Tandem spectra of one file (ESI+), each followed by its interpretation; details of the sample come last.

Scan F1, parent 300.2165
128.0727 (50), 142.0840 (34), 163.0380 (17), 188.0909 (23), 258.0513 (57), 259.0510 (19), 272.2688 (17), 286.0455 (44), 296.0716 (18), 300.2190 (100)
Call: No formula scored well. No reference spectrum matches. Observed at 4.2 min.

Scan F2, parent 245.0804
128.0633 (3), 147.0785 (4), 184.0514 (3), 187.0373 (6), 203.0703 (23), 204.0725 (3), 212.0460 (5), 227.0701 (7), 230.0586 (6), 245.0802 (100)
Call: The ion is C14H13O4+. A better scan would help confirm this. (p = 0.97). Observed at 3.8 min.
Peak formulas, by exact mass: 184.0514 C12H8O2+•; 203.0703 C12H11O3+; 212.0460 C13H8O3+•; 227.0701 C14H11O3+; 245.0802 C14H13O4+ (precursor)
Possible structures for C14H12O4 [M+H]+ (probability): Suberenone, COc1cc2oc(=O)ccc2cc1C=CC(C)=O 0.16; 7-methoxy-8-[(E)-3-oxobut-1-enyl]chromen-2-one, COc1ccc2ccc(=O)oc2c1C=CC(C)=O 0.08; not listed 0.76

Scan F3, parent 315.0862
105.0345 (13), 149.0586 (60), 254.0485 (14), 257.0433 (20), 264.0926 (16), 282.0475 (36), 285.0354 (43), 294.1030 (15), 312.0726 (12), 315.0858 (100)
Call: The ion is C17H15O6+. Observed at 3.4 min.

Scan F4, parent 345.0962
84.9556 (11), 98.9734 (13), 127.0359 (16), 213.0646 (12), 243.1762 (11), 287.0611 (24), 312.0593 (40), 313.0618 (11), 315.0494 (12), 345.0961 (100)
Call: Ion formula probably C18H17O7+. Some main peaks are unassigned, so the spectrum may be mixed. Observed at 3.5 min.

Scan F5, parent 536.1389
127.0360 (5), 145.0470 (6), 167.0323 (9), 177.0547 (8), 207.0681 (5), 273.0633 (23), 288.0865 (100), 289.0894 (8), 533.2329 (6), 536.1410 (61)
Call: Ion formula probably C24H26NO13+. (p = 0.62). Observed at 3.6 min.
Peak formulas, by exact mass: 177.0547 C10H9O3+; 273.0633 C14H11NO5+•; 288.0865 C15H14NO5+; 536.1410 C24H26NO13+ (precursor)

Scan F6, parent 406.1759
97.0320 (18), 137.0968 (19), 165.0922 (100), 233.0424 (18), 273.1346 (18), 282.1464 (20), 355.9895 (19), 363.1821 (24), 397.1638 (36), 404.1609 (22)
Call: No formula scored well. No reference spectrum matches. Observed at 4.0 min.

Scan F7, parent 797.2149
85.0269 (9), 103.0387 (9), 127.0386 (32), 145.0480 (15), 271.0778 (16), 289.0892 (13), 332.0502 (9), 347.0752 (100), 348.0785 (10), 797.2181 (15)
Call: Likely formula C35H40O21 ([M+H]+, ion C35H41O21+). (p = 0.84). Observed at 3.3 min.
Peak formulas, by exact mass: 103.0387 C4H7O3+; 127.0386 C6H7O3+; 347.0752 C17H15O8+; 797.2181 C35H41O21+ (precursor)

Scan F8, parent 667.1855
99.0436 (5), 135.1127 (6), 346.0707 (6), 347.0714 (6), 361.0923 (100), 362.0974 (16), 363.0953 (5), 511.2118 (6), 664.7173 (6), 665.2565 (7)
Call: Likely formula C30H34O17 ([M+H]+, ion C30H35O17+). (p = 0.82). Observed at 3.6 min.
Peak formulas, by exact mass: 99.0436 C5H7O2+; 361.0923 C18H17O8+
Possible structures for C30H34O17 [M+H]+ (probability): Sudachiin C, COc1cc(-c2cc(=O)c3c(O)c(OC)c(OC4OC(COC(=O)CC(C)(O)COC=O)C(O)C(O)C4O)c(OC)c3o2)ccc1O 0.14; Sudachiin B, COc1cc(-c2cc(=O)c3c(O)c(OC)c(O)c(OC)c3o2)ccc1OC1OC(COC(=O)CC(C)(O)COC=O)C(O)C(O)C1O 0.06; COc1cc(-c2cc(=O)c3c(O)c(OC)c(OC(=O)CC(C)(O)CC(=O)O)c(OC)c3o2)ccc1OC1OC(CO)C(O)C(O)C1O 0.04; COc1cc(-c2cc(=O)c3c(O)c(OC)c(OC4OC(COC(=O)CC(C)(O)CC(=O)O)C(O)C(O)C4O)c(OC)c3o2)ccc1O 0.03; not listed 0.73

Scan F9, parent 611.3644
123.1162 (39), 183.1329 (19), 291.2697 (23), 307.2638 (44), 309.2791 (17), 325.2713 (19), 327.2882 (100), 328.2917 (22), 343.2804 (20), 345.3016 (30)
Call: By mass alone: 123.1162 C9H15+. No formula scored well. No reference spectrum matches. Observed at 3.4 min.

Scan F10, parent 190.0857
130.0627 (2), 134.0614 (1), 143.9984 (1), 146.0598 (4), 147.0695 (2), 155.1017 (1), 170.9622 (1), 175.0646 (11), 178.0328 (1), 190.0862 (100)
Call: Likely formula C11H11NO2 ([M+H]+, ion C11H12NO2+). Observed at 3.5 min.

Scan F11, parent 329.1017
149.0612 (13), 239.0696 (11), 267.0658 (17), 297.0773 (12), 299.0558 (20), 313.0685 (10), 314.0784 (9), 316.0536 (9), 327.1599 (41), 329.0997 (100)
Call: Likely formula C18H16O6 ([M+H]+, ion C18H17O6+). Observed at 4.1 min.

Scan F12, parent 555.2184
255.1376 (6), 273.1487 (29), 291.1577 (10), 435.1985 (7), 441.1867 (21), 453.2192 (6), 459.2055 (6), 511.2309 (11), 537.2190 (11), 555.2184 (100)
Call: Ion formula probably C28H36NaO10+. (p = 0.73). Observed at 3.5 min.
Peak formulas, by exact mass: 255.1376 C17H19O2+; 273.1487 C17H21O3+; 291.1577 C17H23O4+; 441.1867 C23H30NaO7+; 511.2309 C27H36NaO8+; 555.2184 C28H36NaO10+ (precursor)

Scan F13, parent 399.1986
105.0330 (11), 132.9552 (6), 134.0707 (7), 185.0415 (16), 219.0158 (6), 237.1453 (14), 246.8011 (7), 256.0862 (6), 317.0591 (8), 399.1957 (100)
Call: Ion formula probably C18H32NaO8+. Observed at 3.5 min.

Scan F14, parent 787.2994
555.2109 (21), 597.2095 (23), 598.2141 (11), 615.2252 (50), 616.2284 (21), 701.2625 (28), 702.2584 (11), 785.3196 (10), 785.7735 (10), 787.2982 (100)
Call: Ion formula probably C34H52NaO19+. This ion alone may not settle the call. (p = 0.77). Observed at 3.6 min.
Peak formulas, by exact mass: 555.2109 C19H39O18+; 787.2982 C34H52NaO19+ (precursor)

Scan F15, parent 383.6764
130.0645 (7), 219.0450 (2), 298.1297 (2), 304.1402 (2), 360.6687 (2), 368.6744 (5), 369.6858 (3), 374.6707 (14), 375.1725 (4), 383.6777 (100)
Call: By mass alone: 130.0645 C9H8N+. No formula scored well. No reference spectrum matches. Observed at 3.9 min.

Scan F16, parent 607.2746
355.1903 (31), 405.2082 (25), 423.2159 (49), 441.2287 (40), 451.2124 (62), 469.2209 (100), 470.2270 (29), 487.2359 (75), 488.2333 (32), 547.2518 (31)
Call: Likely formula C31H42O12 ([M+H]+, ion C31H43O12+). Observed at 3.7 min.

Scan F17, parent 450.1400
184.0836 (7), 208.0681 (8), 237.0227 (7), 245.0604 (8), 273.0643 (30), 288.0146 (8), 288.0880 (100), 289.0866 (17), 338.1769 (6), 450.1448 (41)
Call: Ion formula probably C21H24NO10+. A better scan would help confirm this. Observed at 3.6 min.

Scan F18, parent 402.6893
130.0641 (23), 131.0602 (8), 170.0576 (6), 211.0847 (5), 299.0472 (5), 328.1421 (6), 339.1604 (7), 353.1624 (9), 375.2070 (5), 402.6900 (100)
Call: By mass alone: 131.0602 C8H7N2+, 130.0641 C9H8N+. No formula scored well. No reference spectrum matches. Observed at 4.3 min.

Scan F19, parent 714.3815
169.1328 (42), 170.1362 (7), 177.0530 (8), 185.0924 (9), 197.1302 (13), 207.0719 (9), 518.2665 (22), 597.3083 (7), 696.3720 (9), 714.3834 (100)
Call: Likely formula C35H51N7O9 ([M+H]+, ion C35H52N7O9+). Class: Carboxylic acids and derivatives. A better scan would help confirm this. (p = 0.88). Observed at 3.6 min.
Peak formulas, by exact mass: 169.1328 C9H17N2O+; 177.0530 C8H7N3O2+•; 185.0924 C8H13N2O3+; 207.0719 C5H11N4O5+; 597.3083 C26H43N7O9+•; 696.3720 C35H50N7O8+; 714.3834 C35H52N7O9+ (precursor)
Possible structures for C35H51N7O9 [M+H]+ (probability): CC(C)C1NC(=O)C2CCCN2C(=O)C(C(C)C)NC(=O)C2CCCN2C(=O)C(C(C)O)NC(=O)CNC(=O)C(Cc2ccc(O)cc2)NC1=O (in silico) 0.17; not listed 0.83

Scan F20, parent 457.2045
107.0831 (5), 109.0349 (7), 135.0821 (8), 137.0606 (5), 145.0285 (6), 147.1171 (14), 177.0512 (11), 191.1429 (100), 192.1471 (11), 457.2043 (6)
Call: Likely formula C22H32O10 ([M+H]+, ion C22H33O10+). A better scan would help confirm this. (p = 0.76). Observed at 3.3 min.
Peak formulas, by exact mass: 145.0285 C9H5O2+; 147.1171 C11H15+; 191.1429 C13H19O+; 457.2043 C22H33O10+ (precursor)
Possible structures for C22H32O10 [M+H]+ (probability): CC1=CC(=O)CC(C)(C)C1C=CC(C)OC1OC(COC(=O)CC(=O)O)C(O)C(O)C1O (in silico) 0.12; not listed 0.88

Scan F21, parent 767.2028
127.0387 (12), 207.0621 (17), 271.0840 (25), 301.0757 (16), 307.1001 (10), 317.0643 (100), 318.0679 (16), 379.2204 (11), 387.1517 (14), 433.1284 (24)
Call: Ion formula probably C34H39O20+. (p = 0.82). Observed at 3.3 min.
Peak formulas, by exact mass: 127.0387 C6H7O3+; 301.0757 C9H17O11+; 307.1001 C12H19O9+; 317.0643 C16H13O7+; 433.1284 C25H21O7+

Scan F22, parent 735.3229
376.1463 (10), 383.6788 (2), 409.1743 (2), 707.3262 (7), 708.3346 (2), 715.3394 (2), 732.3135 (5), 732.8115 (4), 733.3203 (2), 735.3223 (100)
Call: Tentatively Citrusin II, CC1NC(=O)C2CCCN2C(=O)CNC(=O)CNC(=O)C(Cc2c[nH]c3ccccc23)NC(=O)C(Cc2ccccc2)NC(=O)C2CCCN2C1=O or a related isomer (C37H44N8O7, [M+Na]+). (p = 0.51). Observed at 3.9 min.
Peak formulas, by exact mass: 707.3262 C36H44N8NaO6+

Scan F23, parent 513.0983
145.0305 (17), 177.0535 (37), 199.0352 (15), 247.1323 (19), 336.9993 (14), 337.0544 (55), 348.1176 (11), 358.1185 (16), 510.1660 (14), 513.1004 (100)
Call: Ion formula probably C23H22NaO12+. A better scan would help confirm this. Observed at 3.4 min.

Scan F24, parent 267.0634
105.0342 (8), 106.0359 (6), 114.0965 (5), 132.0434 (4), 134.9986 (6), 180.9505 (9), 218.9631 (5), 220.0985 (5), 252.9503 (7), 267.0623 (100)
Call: Ion formula probably C14H12NaO4+. This ion alone may not settle the call. Observed at 3.8 min.

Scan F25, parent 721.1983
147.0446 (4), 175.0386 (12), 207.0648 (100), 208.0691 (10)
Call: Ion formula probably C33H37O18+. (p = 0.67). Observed at 3.6 min.
Peak formulas, by exact mass: 175.0386 C10H7O3+; 207.0648 C11H11O4+

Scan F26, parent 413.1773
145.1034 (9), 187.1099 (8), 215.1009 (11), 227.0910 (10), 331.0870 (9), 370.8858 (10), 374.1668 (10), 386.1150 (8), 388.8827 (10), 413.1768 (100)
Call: The ion is C18H30NaO9+. This ion alone may not settle the call. Observed at 3.8 min.

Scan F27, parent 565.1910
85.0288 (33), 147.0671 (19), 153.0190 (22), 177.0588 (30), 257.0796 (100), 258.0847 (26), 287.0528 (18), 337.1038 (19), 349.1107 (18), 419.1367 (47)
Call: The ion is C27H33O13+. A better scan would help confirm this. Observed at 3.4 min.

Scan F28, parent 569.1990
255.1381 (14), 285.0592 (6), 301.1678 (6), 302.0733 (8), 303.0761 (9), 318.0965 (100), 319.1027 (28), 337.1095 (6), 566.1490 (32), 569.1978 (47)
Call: Ion formula probably C28H34NaO11+. This ion alone may not settle the call. Observed at 4.0 min.

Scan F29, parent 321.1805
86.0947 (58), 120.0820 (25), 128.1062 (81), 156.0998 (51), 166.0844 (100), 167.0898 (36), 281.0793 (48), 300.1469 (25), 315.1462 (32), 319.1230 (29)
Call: Ion formula probably C17H25N2O4+. Some main peaks are unassigned, so the spectrum may be mixed. Observed at 3.4 min.

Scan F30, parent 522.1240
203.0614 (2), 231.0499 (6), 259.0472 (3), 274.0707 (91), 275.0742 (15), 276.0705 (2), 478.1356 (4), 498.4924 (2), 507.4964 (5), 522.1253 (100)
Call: Ranked ion formulas (unconfirmed): C15H30N3O13P2+ 0.59. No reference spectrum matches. Observed at 3.7 min.

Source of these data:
Source: Citrus sinensis
Mass spectrometer: maXis 4G
Preparation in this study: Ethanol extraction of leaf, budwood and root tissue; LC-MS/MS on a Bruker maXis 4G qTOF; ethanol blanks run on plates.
This injection: extract: ethanol; material: Leaf; strain: Hamlin scion
Study: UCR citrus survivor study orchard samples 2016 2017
